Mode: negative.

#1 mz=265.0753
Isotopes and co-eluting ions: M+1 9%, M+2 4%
59.0141|100 [C2H3O2-]
96.9607|49 [HO4S- loss of C10H16O2]
206.5678|27
Result: Best ion formula, uncertain: C10H17O6S-. This scan alone may not settle the call. Confidence 0.84. Observed at 777 s. CE 77.

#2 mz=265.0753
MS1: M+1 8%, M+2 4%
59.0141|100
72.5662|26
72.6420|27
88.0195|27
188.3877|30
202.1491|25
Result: Best ion formula, uncertain: C10H17O6S-. This scan alone may not settle the call. Observed at 781 s. CE 77.

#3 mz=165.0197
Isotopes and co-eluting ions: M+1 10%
46.5999|16
55.8505|16
65.4051|16
71.4296|16
86.9168|16
121.0298|100 [C7H5O2- loss of CO2]
Result: C8H5O4-; most likely C8H6O4 as [M-H]-. No structure assigned. Confidence 0.97. Observed at 777 s. CE 77.

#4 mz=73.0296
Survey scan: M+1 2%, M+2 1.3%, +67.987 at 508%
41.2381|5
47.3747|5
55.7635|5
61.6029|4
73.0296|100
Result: Best ion formula, uncertain: C3H5O2-. This scan alone may not settle the call. Observed at 777 s. CE 77.

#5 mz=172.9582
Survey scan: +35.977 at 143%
43.4490|7
70.0529|7
76.9703|29 [CHO2S- loss of CH4O3S]
93.7807|8
102.5508|9
154.9479|100 [C2H3O4S2- loss of H2O]
162.5621|7
Result: The ion is C2H5O5S2-. This scan alone may not settle the call. Confidence 0.93. Observed at 776 s. CE 77.

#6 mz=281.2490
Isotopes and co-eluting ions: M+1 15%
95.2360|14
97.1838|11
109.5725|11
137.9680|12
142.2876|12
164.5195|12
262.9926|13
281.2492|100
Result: The ion is C18H33O2-. This scan alone may not settle the call. Observed at 782 s. CE 77.

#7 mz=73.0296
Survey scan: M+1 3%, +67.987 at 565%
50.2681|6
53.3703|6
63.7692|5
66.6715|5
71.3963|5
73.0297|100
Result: Best ion formula, uncertain: C3H5O2-. This scan alone may not settle the call. Observed at 781 s. CE 77.

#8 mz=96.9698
43.4829|2
64.6974|2
68.4509|2
76.9701|4
78.9592|100 [CClO2- loss of H2O]
85.1537|2
96.9698|35 [CH2ClO3- precursor]
Result: Best ion formula, uncertain: CH2ClO3-. This scan alone may not settle the call. Confidence 0.85. Observed at 784 s. CE 77.
Structure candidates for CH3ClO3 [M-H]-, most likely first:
  chloromethanetriol, OC(O)(O)Cl: 0.18
  not listed: 0.82

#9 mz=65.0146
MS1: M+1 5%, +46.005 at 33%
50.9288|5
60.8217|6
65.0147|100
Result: Best ion formula, uncertain: C3HN2-. This scan alone may not settle the call. Observed at 781 s. CE 77.

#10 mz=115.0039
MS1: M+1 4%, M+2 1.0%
49.0640|9
71.0141|100 [C3H3O2- loss of CO2]
71.0501|9
74.0534|11
97.9319|12
115.0045|17 [C4H3O4- precursor]
Result: [M-H]- of C4H4O4; best candidate, uncertain: Fumaric acid, O=C(O)C=CC(=O)O. This scan alone may not settle the call. Confidence 0.62. Observed at 779 s. CE 77.
Structure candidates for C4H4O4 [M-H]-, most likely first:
  Fumaric acid, O=C(O)C=CC(=O)O: 0.62
  not listed: 0.38

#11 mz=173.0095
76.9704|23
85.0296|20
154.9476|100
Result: The ion is C6H5O6-. Much of the strong signal is not assigned to this ion. The spectrum may be mixed. Observed at 782 s. CE 77.

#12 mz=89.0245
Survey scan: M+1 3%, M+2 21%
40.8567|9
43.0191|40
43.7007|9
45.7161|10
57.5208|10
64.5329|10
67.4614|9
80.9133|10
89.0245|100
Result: The ion is C3H5O3-. This scan alone may not settle the call. Observed at 782 s. CE 77.

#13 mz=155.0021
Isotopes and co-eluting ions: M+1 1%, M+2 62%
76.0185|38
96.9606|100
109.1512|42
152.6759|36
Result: The ion is C3H7O5S-. This scan alone may not settle the call. Observed at 777 s. CE 77.

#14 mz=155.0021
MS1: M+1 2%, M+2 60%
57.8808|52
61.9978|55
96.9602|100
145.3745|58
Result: Best ion formula, uncertain: C3H7O5S-. Observed at 781 s. CE 77.

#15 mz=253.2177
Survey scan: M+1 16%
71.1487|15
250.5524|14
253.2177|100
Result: The ion is C16H29O2-. This scan alone may not settle the call. Observed at 776 s. CE 77.

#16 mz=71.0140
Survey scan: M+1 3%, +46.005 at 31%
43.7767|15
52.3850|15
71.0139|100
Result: Best ion formula, uncertain: C3H3O2-. This scan alone may not settle the call. Observed at 778 s. CE 77.

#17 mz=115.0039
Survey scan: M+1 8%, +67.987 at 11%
58.1357|21
67.1982|27
71.0141|100 [C3H3O2- loss of CO2]
Result: C4H3O4-; most likely C4H4O4 as [M-H]-. No structure assigned. This scan alone may not settle the call. Confidence 0.81. Observed at 775 s. CE 77.
Structure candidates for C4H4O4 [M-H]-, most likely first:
  Fumaric acid, O=C(O)C=CC(=O)O: 0.37
  2-methyl-3-oxooxirane-2-carboxylic acid, CC1(C(=O)O)OC1=O: 0.04
  3-hydroxy-4-oxobut-2-enoic acid, O=CC(O)=CC(=O)O: 0.04
  not listed: 0.55

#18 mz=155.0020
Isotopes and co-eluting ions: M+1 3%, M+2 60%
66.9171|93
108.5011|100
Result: Best ion formula, uncertain: C3H7O5S-. This scan alone may not settle the call. Observed at 784 s. CE 77.

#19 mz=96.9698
78.9592|100 [CClO2- loss of H2O]
96.9698|33 [CH2ClO3- precursor]
Result: The ion is CH2ClO3-. This scan alone may not settle the call. Confidence 0.92. Observed at 777 s. CE 77.
Structure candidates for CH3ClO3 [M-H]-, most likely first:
  chloromethanetriol, OC(O)(O)Cl: 0.22
  not listed: 0.78

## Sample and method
Sample origin: Escherichia coli
Mass spectrometer: Thermo Orbitrap Exploris 240
Dose: 4x MIC
Material: bacterial cell pellet
Time: 4 h
Strain: clinical isolate
Title: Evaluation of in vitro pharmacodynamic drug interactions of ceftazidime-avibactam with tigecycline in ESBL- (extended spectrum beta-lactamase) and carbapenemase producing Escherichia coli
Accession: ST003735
